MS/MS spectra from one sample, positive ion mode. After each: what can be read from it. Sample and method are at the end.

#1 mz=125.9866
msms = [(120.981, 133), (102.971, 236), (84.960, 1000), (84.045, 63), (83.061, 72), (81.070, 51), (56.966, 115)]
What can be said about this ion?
Reads as calcium adduct ion (CaC3H4NO2+). (p = 0.65). RT = 2.1 min

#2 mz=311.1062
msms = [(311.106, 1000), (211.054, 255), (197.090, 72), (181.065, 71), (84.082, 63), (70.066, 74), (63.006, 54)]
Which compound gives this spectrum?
Small ions: 84.082 C5H10N+, 70.066 C4H8N+. Tentative formulas, best first: C14H19N2O4S+ (72% of fragment height). RT = 2.1 min

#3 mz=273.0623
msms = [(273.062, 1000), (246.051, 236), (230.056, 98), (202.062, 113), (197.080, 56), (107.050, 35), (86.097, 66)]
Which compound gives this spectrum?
Best ion formula, uncertain: C12H9N4O4+. This scan alone may not settle the call. RT = 2.2 min

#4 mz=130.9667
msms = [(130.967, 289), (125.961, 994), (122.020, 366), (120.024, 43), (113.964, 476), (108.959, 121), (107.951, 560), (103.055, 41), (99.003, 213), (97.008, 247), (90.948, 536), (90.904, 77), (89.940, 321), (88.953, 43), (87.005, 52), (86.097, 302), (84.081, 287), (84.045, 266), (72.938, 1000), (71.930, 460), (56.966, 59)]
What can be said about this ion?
Likely inorganic or metal-containing ion. (p = 0.80). RT = 2.3 min

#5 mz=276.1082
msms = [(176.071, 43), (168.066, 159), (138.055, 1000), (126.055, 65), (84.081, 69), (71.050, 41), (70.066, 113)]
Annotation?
Best ion formula, uncertain: C11H18NO7+. (p = 0.72). RT = 2.3 min.
Ranked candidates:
  CC(O)=NC1C2OCC(O2)C(O)C1OC(C)C(=O)O as [M+H]+, p=17%
  N-Acetylmuramic Acid, CC(=O)NC1C(O)OC(CO)C(O)C1OC(C)C(=O)O as [M+H-H2O]+, p=17%
  C=CC(=O)N(C(C)=O)C1C(O)OC(CO)C(O)C1O as [M+H]+, p=16%
  something else, p=50%
Fragment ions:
  70.066 = C4H8N+
  71.050 = C4H7O+
  84.081 = C5H10N+
  126.055 = C6H8NO2+
  138.055 = C7H8NO2+
  168.066 = C8H10NO3+
  176.071 = C10H10NO2+

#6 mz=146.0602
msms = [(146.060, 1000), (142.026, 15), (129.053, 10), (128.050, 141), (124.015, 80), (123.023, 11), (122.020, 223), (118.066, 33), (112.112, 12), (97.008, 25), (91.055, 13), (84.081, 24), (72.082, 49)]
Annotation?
Ion formula C9H8NO+; adduct and structure open. RT = 2.3 min

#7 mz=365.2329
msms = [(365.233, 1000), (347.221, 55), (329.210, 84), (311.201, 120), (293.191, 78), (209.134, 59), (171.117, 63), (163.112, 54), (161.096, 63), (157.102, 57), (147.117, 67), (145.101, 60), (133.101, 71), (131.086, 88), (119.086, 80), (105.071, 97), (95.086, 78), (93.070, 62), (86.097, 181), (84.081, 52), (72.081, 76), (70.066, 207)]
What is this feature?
Precursor loses 3 H2O to 311.201. Small ions: 171.117 C13H15+, 163.112 C11H15O+, 157.102 C12H13+, 147.117 C11H15+, 145.101 C11H13+, 133.101 C10H13+, 131.086 C10H11+, 119.086 C9H11+, 105.071 C8H9+, 95.086 C7H11+, 93.070 C7H9+, 86.097 C5H12N+, 84.081 C5H10N+, 72.081 C4H10N+. RT = 2.3 min

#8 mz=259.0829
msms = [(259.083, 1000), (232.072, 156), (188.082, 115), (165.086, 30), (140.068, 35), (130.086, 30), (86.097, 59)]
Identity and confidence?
C12H11N4O3+; most likely C12H10N4O3 as [M+H]+. No structure assigned. Class: Pteridines and derivatives. This scan alone may not settle the call. (p = 0.91). RT = 2.3 min.
Ranked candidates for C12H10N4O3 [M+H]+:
  8-methoxy-7-methyl-1H-benzo[g]pteridine-2,4-dione, COc1cc2nc3[nH]c(=O)[nH]c(=O)c3nc2cc1C, p=9%
  11-hydroxylumichrome, Cc1cc2nc3[nH]c(=O)[nH]c(=O)c3nc2cc1CO, p=6%
  something else, p=85%
Fragment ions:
  188.082 = C10H10N3O+ loss of C2HNO2
  232.072 = C11H10N3O3+ loss of HCN
  259.083 = precursor

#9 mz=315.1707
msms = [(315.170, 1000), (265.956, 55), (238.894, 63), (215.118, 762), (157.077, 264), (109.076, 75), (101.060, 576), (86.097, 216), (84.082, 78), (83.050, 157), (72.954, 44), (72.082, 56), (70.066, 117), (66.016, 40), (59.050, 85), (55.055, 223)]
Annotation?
Best ion formula, uncertain: C18H23N2O3+. (p = 0.70). RT = 2.4 min.
Fragment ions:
  55.055 = C4H7+
  59.050 = C3H7O+
  70.066 = C4H8N+
  72.082 = C4H10N+
  83.050 = C5H7O+
  84.082 = C5H10N+
  86.097 = C5H12N+
  101.060 = C5H9O2+
  109.076 = C6H9N2+
  157.077 = C10H9N2+
  215.118 = C13H15N2O+
  315.170 = precursor

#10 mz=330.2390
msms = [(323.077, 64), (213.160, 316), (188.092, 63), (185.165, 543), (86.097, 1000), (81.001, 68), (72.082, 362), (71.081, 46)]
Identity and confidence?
C16H32N3O4+; most likely C16H31N3O4 as [M+H]+. No structure assigned. (p = 0.97). RT = 2.4 min.
Ranked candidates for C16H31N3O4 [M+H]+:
  Leu-Val-Val, CC(C)CC(N)C(=O)NC(C(=O)NC(C(=O)O)C(C)C)C(C)C, p=11%
  Ile-Val-Val, CCC(C)C(N)C(=O)NC(C(=O)NC(C(=O)O)C(C)C)C(C)C, p=5%
  Val-Ile-Val, CCC(C)C(NC(=O)C(N)C(C)C)C(=O)NC(C(=O)O)C(C)C, p=5%
  Val-Leu-Val, CC(C)CC(NC(=O)C(N)C(C)C)C(=O)NC(C(=O)O)C(C)C, p=3%
  something else, p=76%
Fragment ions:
  72.082 = C4H10N+
  86.097 = C5H12N+
  185.165 = C10H21N2O+
  188.092 = C8H14NO4+
  213.160 = C11H21N2O2+

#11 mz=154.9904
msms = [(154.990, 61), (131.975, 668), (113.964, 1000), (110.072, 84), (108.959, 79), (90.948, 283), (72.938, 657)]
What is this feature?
Likely inorganic or metal-containing ion. (p = 0.80). RT = 2.4 min

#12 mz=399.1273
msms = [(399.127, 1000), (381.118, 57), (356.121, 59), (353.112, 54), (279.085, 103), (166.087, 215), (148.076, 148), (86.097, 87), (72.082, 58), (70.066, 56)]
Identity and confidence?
Likely Riboflavin, Cc1cc2nc3c(=O)[nH]c(=O)nc-3n(CC(O)C(O)C(O)CO)c2cc1C (C17H20N4O6, [M+Na]+). (p = 0.82). RT = 2.5 min.
Ranked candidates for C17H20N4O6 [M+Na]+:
  Riboflavin, Cc1cc2nc3c(=O)[nH]c(=O)nc-3n(CC(O)C(O)C(O)CO)c2cc1C, p=82%
  something else, p=18%
Fragment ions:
  70.066 = C4H8N+
  72.082 = C4H10N+
  86.097 = C5H12N+
  148.076 = C9H10NO+
  166.087 = C9H12NO2+
  381.118 = C17H18N4NaO5+ loss of H2O
  399.127 = precursor

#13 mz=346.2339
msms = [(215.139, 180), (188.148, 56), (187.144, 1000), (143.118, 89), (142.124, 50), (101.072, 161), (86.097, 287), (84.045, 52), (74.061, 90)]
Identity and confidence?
[M+H]+ of C16H31N3O5; a weak lead is Thr-Leu-Ile, CCC(C)C(NC(=O)C(CC(C)C)NC(=O)C(N)C(C)O)C(=O)O or something close to it. Class: Polypeptides. (p = 0.52). RT = 2.6 min.
Ranked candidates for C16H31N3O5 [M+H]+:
  Thr-Ile-Ile, CCC(C)C(NC(=O)C(NC(=O)C(N)C(C)O)C(C)CC)C(=O)O, p=13%
  Thr-Ile-Leu, CCC(C)C(NC(=O)C(N)C(C)O)C(=O)NC(CC(C)C)C(=O)O, p=7%
  Thr-Leu-Ile, CCC(C)C(NC(=O)C(CC(C)C)NC(=O)C(N)C(C)O)C(=O)O, p=5%
  something else, p=75%
Fragment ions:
  74.061 = C3H8NO+
  84.045 = C4H6NO+
  86.097 = C5H12N+
  101.072 = C4H9N2O+
  142.124 = C8H16NO+
  143.118 = C7H15N2O+
  187.144 = C9H19N2O2+
  215.139 = C10H19N2O3+

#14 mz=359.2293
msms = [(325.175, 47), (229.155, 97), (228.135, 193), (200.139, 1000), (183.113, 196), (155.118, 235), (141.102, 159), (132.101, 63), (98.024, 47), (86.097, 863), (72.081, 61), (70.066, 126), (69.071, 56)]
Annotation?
[M+H]+ of C16H30N4O5; a weak lead is Asn-Leu-Ile, CCC(C)C(NC(=O)C(CC(C)C)NC(=O)C(N)CC(N)=O)C(=O)O or something close to it. Class: Polypeptides. (p = 0.52). RT = 2.6 min.
Fragment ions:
  69.071 = C5H9+
  70.066 = C4H8N+
  72.081 = C4H10N+
  86.097 = C5H12N+
  98.024 = C4H4NO2+
  132.101 = C6H14NO2+
  141.102 = C7H13N2O+
  155.118 = C8H15N2O+
  183.113 = C9H15N2O2+
  200.139 = C9H18N3O2+
  228.135 = C10H18N3O3+
  229.155 = C11H21N2O3+

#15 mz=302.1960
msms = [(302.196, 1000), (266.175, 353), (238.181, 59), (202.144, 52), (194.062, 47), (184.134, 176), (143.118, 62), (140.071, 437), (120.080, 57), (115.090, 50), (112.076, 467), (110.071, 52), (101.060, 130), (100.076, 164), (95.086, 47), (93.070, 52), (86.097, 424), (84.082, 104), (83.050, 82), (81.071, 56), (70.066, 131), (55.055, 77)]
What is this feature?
C15H28NO5+; most likely C15H27NO5 as [M+H]+. No structure assigned. This scan alone may not settle the call. (p = 0.85). RT = 2.6 min.
Fragment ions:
  55.055 = C4H7+
  70.066 = C4H8N+
  81.071 = C6H9+
  83.050 = C5H7O+
  84.082 = C5H10N+
  86.097 = C5H12N+
  93.070 = C7H9+
  95.086 = C7H11+
  100.076 = C5H10NO+
  101.060 = C5H9O2+
  112.076 = C6H10NO+
  120.080 = C8H10N+
  140.071 = C7H10NO2+
  184.134 = C10H18NO2+
  202.144 = C10H20NO3+
  238.181 = C14H24NO2+ loss of CH2O2 + H2O
  302.196 = precursor

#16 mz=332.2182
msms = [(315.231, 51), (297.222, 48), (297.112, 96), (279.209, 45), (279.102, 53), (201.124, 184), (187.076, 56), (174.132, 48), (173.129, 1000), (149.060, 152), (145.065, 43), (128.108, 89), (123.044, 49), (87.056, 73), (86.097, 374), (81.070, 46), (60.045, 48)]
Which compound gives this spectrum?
[M+H]+ of C15H29N3O5; a weak lead is Ser-Ile-Ile, CCC(C)C(NC(=O)C(NC(=O)C(N)CO)C(C)CC)C(=O)O or something close to it. Class: Carboxylic acids and derivatives. (p = 0.51). RT = 2.6 min.
Ranked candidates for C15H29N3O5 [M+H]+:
  Ser-Ile-Ile, CCC(C)C(NC(=O)C(NC(=O)C(N)CO)C(C)CC)C(=O)O, p=9%
  Ser-Leu-Leu, CC(C)CC(NC(=O)C(CC(C)C)NC(=O)C(N)CO)C(=O)O, p=4%
  Ser-Ile-Leu, CCC(C)C(NC(=O)C(N)CO)C(=O)NC(CC(C)C)C(=O)O, p=3%
  something else, p=84%
Fragment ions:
  60.045 = C2H6NO+
  81.070 = C6H9+
  86.097 = C5H12N+
  87.056 = C3H7N2O+
  123.044 = C7H7O2+
  128.108 = C7H14NO+
  145.065 = C10H9O+
  149.060 = C9H9O2+
  173.129 = C8H17N2O2+
  201.124 = C9H17N2O3+

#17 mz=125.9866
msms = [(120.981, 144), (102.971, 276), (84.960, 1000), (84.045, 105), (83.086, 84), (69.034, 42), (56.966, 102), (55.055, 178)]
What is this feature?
Reads as calcium adduct ion (CaC3H4NO2+). (p = 0.65). RT = 2.6 min

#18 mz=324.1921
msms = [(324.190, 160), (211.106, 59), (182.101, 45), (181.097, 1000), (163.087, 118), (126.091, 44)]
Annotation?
Tentative formulas, best first: C16H26N3O4+ (75% of fragment height). The first would be C16H25N3O4 as [M+H]+. Assuming C16H26N3O4+: peaks explained: 181.097 C9H13N2O2+, 163.087 C9H11N2O+, 126.091 C7H12NO+. RT = 2.6 min

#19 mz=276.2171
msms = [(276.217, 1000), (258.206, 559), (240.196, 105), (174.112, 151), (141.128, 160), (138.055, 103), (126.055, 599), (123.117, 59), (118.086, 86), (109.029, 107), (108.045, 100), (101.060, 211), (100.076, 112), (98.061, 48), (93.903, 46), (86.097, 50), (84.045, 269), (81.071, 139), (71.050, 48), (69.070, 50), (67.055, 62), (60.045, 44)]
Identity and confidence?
Best ion formula, uncertain: C14H30NO4+. (p = 0.87). RT = 2.7 min.
Ranked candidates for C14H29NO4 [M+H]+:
  CCCCCCCCC(O)C1NC(CO)C(O)C1O, p=10%
  2-(hydroxymethyl)-6-octylpiperidine-3,4,5-triol, CCCCCCCCC1NC(CO)C(O)C(O)C1O, p=9%
  2-(hydroxymethyl)-2-octylpiperidine-3,4,5-triol, CCCCCCCCC1(CO)NCC(O)C(O)C1O, p=9%
  something else, p=72%
Fragment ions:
  60.045 = C2H6NO+
  67.055 = C5H7+
  69.070 = C5H9+
  71.050 = C4H7O+
  81.071 = C6H9+
  84.045 = C4H6NO+
  86.097 = C5H12N+
  98.061 = C5H8NO+
  100.076 = C5H10NO+
  101.060 = C5H9O2+
  108.045 = C6H6NO+
  109.029 = C6H5O2+
  118.086 = C5H12NO2+
  123.117 = C9H15+
  126.055 = C6H8NO2+
  141.128 = C9H17O+
  174.112 = C8H16NO3+
  240.196 = C14H26NO2+ loss of 2 H2O
  276.217 = precursor

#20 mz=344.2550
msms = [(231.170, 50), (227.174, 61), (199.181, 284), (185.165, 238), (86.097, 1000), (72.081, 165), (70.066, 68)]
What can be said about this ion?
[M+H]+ of C17H33N3O4; a weak lead is Val-Leu-Ile, CCC(C)C(NC(=O)C(CC(C)C)NC(=O)C(N)C(C)C)C(=O)O or something close to it. Class: Polypeptides. (p = 0.50). RT = 2.8 min.
Fragment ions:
  70.066 = C4H8N+
  72.081 = C4H10N+
  86.097 = C5H12N+
  185.165 = C10H21N2O+
  199.181 = C11H23N2O+

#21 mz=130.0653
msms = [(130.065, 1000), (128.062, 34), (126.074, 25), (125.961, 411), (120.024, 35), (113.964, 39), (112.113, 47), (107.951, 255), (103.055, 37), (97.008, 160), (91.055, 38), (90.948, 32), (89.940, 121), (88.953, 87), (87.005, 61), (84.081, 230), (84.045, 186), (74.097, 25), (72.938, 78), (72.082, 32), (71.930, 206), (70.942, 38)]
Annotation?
Best ion formula, uncertain: C9H8N+. Much of the strong signal is not assigned to this ion. RT = 2.8 min

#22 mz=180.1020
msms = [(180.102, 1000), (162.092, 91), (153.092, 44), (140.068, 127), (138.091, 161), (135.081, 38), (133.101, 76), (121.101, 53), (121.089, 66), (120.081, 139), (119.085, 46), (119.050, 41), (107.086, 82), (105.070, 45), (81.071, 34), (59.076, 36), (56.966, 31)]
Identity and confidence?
Ion formula C10H14NO2+; adduct and structure open. This scan alone may not settle the call. (p = 0.97). RT = 2.8 min.
Fragment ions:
  81.071 = C6H9+ loss of C4H5NO2
  105.070 = C8H9+ loss of C2H5NO2
  107.086 = C8H11+ loss of C2H3NO2
  119.050 = C8H7O+ loss of C2H7NO
  119.085 = C9H11+ loss of CH3NO2
  120.081 = C8H10N+ loss of C2H4O2
  121.089 = C8H11N+•
  121.101 = C9H13+ loss of CHNO2
  135.081 = C9H11O+ loss of CH3NO
  138.091 = C8H12NO+ loss of C2H2O
  153.092 = C9H13O2+ loss of HCN
  162.092 = C10H12NO+ loss of H2O
  180.102 = precursor

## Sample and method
Organism or sample type: Rattus norvegicus
MS platform: Q Exactive
Latitude and longitude as deposited: 42.06 N, 87.67 W
Material: feces
Sleep: sleep deprivation
Treatment: prebiotic diet (GOS and polydextrose)
Method: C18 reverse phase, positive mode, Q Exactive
Extract: methanol-water methanol-water (1:1)
Time: time point 3
Strain: Sprague Dawley
Title: ONR Primary - Stool and Plasma
Keywords: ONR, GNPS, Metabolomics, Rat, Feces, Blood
